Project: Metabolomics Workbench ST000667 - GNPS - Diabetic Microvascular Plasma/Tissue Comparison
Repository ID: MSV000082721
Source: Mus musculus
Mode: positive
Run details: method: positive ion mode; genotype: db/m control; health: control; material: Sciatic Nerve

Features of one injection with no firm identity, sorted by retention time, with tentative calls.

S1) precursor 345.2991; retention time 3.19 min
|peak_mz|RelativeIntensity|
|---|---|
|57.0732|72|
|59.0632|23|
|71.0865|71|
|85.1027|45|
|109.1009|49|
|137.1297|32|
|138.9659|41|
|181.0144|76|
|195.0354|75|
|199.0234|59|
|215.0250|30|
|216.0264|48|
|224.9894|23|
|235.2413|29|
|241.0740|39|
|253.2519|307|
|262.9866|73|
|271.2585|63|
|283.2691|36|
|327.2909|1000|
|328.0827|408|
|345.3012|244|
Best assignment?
Tentatively the lipid MG 17:0 (C20H40O4, [M+H]+). A better scan would help confirm this.
Peak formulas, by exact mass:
345.3012: C20H41O4+ (precursor)
327.2909: C20H39O3+
253.2519: C17H33O+
109.1009: C8H13+
85.1027: C6H13+
71.0865: C5H11+

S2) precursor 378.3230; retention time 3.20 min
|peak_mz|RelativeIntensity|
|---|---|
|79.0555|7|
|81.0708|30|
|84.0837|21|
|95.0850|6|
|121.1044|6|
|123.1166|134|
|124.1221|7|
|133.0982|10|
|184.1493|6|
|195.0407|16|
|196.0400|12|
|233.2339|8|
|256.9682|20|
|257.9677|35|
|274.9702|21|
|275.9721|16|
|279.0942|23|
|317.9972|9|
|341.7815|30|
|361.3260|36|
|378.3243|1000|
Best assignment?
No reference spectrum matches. No confident formula. Low-mass fragments fit 81.0708 C6H9+, 79.0555 C6H7+.

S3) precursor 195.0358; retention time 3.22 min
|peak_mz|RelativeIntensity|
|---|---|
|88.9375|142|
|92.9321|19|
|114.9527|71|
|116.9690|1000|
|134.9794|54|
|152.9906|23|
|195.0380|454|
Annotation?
Reads as inorganic or metal-containing ion.

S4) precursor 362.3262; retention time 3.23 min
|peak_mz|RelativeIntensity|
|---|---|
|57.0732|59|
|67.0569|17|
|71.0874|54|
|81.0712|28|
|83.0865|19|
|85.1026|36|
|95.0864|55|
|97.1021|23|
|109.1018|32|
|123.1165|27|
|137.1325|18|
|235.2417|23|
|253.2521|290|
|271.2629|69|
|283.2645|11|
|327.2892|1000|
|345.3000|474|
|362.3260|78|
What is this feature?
Likely the lipid MG 17:0 (C20H40O4, [M+NH4]+).
Peak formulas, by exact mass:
362.3260: C20H44NO4+ (precursor)
345.3000: C20H41O4+
327.2892: C20H39O3+
271.2629: C17H35O2+
253.2521: C17H33O+
95.0864: C7H11+

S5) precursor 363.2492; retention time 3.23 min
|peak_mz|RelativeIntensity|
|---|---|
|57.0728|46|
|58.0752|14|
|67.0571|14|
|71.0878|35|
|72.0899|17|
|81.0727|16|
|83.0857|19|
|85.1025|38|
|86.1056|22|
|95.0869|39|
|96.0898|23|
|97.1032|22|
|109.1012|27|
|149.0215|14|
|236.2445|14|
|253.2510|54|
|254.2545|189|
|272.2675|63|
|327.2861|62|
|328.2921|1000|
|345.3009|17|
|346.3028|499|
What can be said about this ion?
Ion formula probably C22H35O4+. Some main peaks are unassigned, so the spectrum may be mixed.

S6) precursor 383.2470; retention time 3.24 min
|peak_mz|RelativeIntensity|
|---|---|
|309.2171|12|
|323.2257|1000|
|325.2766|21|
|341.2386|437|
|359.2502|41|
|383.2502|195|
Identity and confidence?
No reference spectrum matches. No confident formula. Losses from the precursor: C2H2O to 341.2386, C2H4O2 to 323.2257.

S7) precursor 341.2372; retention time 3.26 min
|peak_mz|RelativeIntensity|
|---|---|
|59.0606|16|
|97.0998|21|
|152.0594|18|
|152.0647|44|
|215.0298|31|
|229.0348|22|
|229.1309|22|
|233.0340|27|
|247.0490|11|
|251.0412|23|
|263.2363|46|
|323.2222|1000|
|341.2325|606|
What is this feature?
Probably not a sample metabolite as such: calcium adduct ion, CaC18H37O3+.

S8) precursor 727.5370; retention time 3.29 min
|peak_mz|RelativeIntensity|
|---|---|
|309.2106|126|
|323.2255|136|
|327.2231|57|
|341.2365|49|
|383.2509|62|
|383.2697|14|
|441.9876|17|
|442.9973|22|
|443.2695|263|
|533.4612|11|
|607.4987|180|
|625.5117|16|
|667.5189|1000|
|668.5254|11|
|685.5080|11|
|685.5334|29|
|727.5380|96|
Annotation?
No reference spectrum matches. Tentative formulas, best first: C40H76N2O7P+ 0.09. Losses from the precursor: C2H4O2 to 667.5189.

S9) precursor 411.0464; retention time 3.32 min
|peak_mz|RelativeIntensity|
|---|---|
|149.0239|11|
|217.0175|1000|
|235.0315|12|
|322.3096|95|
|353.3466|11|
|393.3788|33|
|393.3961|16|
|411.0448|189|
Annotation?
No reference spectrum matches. Tentative formulas, best first: C16H15N2O9S+ 0.11.

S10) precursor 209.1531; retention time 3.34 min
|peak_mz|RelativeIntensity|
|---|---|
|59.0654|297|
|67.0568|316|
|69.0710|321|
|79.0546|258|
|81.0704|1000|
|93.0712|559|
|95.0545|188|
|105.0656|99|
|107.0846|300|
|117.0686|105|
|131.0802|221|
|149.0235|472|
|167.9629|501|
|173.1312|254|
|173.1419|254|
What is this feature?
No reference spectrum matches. No confident formula. Low-mass fragments fit 93.0712 C7H9+, 81.0704 C6H9+, 79.0546 C6H7+, 69.0710 C5H9+.

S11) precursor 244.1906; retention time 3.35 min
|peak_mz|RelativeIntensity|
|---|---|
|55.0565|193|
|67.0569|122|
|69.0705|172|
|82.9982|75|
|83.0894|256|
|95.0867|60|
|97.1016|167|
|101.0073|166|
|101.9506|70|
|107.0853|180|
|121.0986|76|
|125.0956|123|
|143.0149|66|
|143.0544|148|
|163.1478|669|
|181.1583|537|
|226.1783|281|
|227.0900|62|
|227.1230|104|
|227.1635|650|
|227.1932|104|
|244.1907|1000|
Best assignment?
Ion formula C13H26NO3+; adduct and structure open. A better scan would help confirm this.
Peak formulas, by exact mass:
244.1907: C13H26NO3+ (precursor)
227.1635: C13H23O3+
181.1583: C12H21O+
163.1478: C12H19+
125.0956: C8H13O+
107.0853: C8H11+
97.1016: C7H13+
95.0867: C7H11+
69.0705: C5H9+

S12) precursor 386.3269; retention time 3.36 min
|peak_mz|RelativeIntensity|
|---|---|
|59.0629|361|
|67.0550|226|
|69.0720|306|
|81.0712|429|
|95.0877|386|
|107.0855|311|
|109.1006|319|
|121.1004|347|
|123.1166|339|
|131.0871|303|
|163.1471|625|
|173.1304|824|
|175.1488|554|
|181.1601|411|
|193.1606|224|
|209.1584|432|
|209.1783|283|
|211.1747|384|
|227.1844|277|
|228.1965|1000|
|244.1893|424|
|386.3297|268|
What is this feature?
Ion formula probably C22H44NO4+. A better scan would help confirm this.
Peak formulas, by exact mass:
386.3297: C22H44NO4+ (precursor)
244.1893: C13H26NO3+
228.1965: C13H26NO2+
193.1606: C13H21O+
181.1601: C12H21O+
175.1488: C13H19+
163.1471: C12H19+
131.0871: C10H11+
123.1166: C9H15+
121.1004: C9H13+
109.1006: C8H13+
107.0855: C8H11+
81.0712: C6H9+
67.0550: C5H7+

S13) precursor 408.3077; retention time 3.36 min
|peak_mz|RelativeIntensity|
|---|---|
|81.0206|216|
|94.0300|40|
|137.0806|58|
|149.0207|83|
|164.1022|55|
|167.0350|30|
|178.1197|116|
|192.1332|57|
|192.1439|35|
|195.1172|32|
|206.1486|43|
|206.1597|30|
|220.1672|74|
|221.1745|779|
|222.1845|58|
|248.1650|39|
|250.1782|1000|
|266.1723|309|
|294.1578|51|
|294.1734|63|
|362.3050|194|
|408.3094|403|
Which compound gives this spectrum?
Ion formula probably C22H43NNaO4+. Another ion of the same compound would help confirm this.
Peak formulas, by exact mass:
408.3094: C22H43NNaO4+ (precursor)
362.3050: C21H41NNaO2+
266.1723: C13H25NNaO3+
250.1782: C13H25NNaO2+
221.1745: C11H25O4+
220.1672: C12H23NNaO+
178.1197: C9H17NNaO+
137.0806: C5H13O4+
94.0300: C5H4NO+

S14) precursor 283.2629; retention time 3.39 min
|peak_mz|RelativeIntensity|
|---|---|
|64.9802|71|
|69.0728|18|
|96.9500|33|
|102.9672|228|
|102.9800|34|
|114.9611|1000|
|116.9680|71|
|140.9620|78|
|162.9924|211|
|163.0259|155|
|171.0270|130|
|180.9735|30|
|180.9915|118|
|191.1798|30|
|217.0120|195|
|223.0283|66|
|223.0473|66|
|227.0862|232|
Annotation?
Ion formula probably C18H35O2+. Some main peaks are unassigned, so the spectrum may be mixed.

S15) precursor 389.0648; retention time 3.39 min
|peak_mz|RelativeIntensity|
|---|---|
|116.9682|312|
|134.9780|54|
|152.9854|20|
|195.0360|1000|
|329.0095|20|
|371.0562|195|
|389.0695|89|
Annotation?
The ion at 195.0360 would be the monomer if this is a proton-bound dimer. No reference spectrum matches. Tentative formulas, best first: C18H12F3N4OS+ 0.65. The first would be C18H11F3N4OS as [M+H]+. Losses from the precursor: H2O to 371.0562.

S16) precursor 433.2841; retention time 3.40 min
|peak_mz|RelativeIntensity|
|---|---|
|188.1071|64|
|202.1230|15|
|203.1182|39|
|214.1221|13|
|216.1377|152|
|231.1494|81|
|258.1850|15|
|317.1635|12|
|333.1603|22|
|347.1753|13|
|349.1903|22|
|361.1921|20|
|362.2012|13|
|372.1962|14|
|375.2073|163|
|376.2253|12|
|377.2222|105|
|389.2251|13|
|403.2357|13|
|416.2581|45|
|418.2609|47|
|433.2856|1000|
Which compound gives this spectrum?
Likely CCOc1ccc2c(c1)C(C)=CC(C)(C)N2c1cc(OCC)cc2c1NC(C)(C)C=C2C (C28H36N2O2, [M+H]+).
Peak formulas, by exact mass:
433.2856: C28H37N2O2+ (precursor)
416.2581: C28H34NO2+
403.2357: C26H31N2O2+
389.2251: C25H29N2O2+
377.2222: C24H29N2O2+
376.2253: C25H30NO2+
375.2073: C24H27N2O2+
361.1921: C23H25N2O2+
349.1903: C22H25N2O2+
347.1753: C22H23N2O2+
333.1603: C21H21N2O2+
317.1635: C21H21N2O+
258.1850: C17H24NO+
231.1494: C14H19N2O+
216.1377: C14H18NO+
214.1221: C14H16NO+
203.1182: C12H15N2O+
202.1230: C13H16NO+
188.1071: C12H14NO+
Ranked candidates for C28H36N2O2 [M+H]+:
CCOc1ccc2c(c1)C(C)=CC(C)(C)N2c1cc(OCC)cc2c1NC(C)(C)C=C2C 0.71
none of these 0.29

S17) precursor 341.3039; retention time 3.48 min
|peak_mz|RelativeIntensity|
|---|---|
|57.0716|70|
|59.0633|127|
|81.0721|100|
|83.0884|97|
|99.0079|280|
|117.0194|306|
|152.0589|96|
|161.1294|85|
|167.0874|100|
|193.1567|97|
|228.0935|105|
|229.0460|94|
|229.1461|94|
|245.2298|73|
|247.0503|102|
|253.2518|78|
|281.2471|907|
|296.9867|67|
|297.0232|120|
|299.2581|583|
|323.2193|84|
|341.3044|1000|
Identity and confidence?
Ion formula probably C21H41O3+.

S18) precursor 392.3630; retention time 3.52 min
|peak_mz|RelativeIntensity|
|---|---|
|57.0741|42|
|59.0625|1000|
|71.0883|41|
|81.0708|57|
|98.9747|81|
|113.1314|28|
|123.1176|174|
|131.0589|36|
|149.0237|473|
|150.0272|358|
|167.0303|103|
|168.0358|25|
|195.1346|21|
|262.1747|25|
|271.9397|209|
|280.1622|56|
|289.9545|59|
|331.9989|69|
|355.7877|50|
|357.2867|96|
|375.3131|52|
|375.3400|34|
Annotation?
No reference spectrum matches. No confident formula. Low-mass fragments fit 123.1176 C9H15+, 81.0708 C6H9+.

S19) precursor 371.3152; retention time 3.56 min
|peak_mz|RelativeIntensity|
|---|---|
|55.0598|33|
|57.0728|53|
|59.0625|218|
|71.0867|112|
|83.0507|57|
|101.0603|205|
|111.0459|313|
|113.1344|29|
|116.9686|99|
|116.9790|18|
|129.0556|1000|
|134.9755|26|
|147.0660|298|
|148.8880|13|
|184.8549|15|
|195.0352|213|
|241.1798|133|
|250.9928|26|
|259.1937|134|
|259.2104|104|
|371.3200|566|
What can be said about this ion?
Likely Di(2-ethylhexyl) adipate, CCCCC(CC)COC(=O)CCCCC(=O)OCC(CC)CCCC (C22H42O4, [M+H]+). A better scan would help confirm this.
Peak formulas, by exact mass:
371.3200: C22H43O4+ (precursor)
241.1798: C14H25O3+
147.0660: C6H11O4+
129.0556: C6H9O3+
101.0603: C5H9O2+
83.0507: C5H7O+
71.0867: C5H11+
Ranked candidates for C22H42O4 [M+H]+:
Di(2-ethylhexyl) adipate, CCCCC(CC)COC(=O)CCCCC(=O)OCC(CC)CCCC 0.70
Dioctyl adipate, CCCCCCCCOC(=O)CCCCC(=O)OCCCCCCCC 0.04
none of these 0.26

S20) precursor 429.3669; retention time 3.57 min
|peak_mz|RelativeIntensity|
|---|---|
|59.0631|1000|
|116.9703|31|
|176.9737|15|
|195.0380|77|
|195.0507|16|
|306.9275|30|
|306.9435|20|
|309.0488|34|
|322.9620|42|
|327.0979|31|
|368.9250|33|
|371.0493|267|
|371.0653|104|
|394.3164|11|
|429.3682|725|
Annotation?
Ion formula C24H49N2O4+; adduct and structure open. Another ion of the same compound would help confirm this. Some main peaks are unassigned, so the spectrum may be mixed.

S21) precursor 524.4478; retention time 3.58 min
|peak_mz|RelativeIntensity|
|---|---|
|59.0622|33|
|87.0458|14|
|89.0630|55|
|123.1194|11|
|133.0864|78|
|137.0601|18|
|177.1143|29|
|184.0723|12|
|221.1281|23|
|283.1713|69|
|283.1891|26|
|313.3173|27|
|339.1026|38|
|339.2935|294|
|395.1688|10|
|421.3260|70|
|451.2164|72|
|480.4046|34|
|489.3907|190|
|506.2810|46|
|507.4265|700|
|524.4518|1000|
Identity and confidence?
[M+NH4]+ of C28H58O7; a weak lead is CCCCCCCCCCCCCCCCOCCOCCOCCOCCOCCOCCO or something close to it. A better scan would help confirm this.
Peak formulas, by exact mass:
524.4518: C28H62NO7+ (precursor)
507.4265: C28H59O7+
Ranked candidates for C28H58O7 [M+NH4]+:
CCCCCCCCCCCCCCCCOCCOCCOCCOCCOCCOCCO 0.63
none of these 0.37

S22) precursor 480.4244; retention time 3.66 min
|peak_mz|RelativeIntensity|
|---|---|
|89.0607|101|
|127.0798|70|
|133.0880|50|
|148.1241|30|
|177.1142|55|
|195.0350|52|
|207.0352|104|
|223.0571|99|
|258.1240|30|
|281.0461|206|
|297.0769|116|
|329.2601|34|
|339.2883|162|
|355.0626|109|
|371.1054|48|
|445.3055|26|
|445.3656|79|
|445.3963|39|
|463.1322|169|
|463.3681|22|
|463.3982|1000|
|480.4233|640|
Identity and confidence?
Ion formula probably C26H58NO6+. The call may need more than this one scan.
Peak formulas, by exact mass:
480.4233: C26H58NO6+ (precursor)
463.3982: C26H55O6+
Ranked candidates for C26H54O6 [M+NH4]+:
CCCCCCCCCCCCCOCC(C)OCC(C)OCC(C)OCCOCCO 0.19
CCCCCCCCCCCCCCOCC(C)OCC(C)OCCOCCOCCO 0.03
none of these 0.78
